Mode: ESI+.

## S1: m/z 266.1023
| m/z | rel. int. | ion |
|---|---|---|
| 86.060 | 4 | C4H8NO+ |
| 104.071 | 15 | C4H10NO2+ |
| 120.081 | 5 | C8H10N+ |
| 135.044 | 4 | C8H7O2+ |
| 136.112 | 5 | C9H14N+ |
| 145.028 | 6 | C9H5O2+ |
| 147.044 | 5 | C9H7O2+ |
| 147.080 | 5 | C10H11O+ |
| 161.096 | 4 | C11H13O+ |
| 163.039 | 100 | C9H7O3+ |
| 164.042 | 10 |  |
| 177.054 | 5 | C10H9O3+ loss of C3H7NO2 |
| 191.081 | 6 |  |
| 203.117 | 5 |  |
| 221.128 | 4 |  |
| 248.164 | 6 |  |
| 249.123 | 19 |  |
Best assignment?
Ion formula probably C13H16NO5+. Confidence 0.55. It comes off at 2.4 min.
Candidates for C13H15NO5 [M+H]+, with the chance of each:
- O=C(O)CCCNC(=O)C=Cc1ccc(O)c(O)c1, p=0.39
- none of these, p=0.61

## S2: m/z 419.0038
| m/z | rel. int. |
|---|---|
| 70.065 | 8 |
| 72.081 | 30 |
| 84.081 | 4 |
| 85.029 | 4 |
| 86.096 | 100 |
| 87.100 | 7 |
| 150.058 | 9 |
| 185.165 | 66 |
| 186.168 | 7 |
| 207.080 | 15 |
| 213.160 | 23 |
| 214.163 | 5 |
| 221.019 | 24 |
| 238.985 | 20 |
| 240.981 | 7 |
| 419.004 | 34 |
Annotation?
By mass alone: 86.096 C5H12N+, 72.081 C4H10N+, 70.065 C4H8N+. Often a marker: 86.096 (leucine or isoleucine immonium); isomers are possible. It comes off at 2.4 min.

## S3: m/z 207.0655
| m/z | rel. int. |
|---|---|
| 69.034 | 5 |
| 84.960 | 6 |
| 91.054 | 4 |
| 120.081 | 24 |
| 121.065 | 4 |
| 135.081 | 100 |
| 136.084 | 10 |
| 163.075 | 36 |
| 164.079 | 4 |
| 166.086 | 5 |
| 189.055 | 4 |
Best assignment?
Neutral losses: CO2 to 163.075. Tentative formulas, best first: C11H11O4+, score 0.79. Assuming C11H11O4+: fragment formulas: 189.055 C11H9O3+, 163.075 C10H11O2+, 135.081 C9H11O+, 121.065 C8H9O+, 91.054 C7H7+, 69.034 C4H5O+. It comes off at 2.4 min.

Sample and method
Organism: Homo sapiens
Mass spectrometer: Q Exactive
Preparation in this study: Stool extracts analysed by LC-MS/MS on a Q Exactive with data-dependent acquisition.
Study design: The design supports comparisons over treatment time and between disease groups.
Clinical group: Crohn's disease
Material: feces
Time: week 3
Data set: Untargeted Metabolomics Samples UCSD
Accession: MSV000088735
